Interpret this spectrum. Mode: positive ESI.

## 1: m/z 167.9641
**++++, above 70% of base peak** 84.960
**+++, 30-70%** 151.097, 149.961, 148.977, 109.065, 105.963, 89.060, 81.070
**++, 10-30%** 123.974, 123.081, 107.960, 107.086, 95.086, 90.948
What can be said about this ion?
Precursor loses CO2 to 123.974. Eluted at 0.1 min.

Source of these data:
Instrument: Q Exactive
Study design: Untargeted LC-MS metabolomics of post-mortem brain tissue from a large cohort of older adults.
Run type: blank
Project: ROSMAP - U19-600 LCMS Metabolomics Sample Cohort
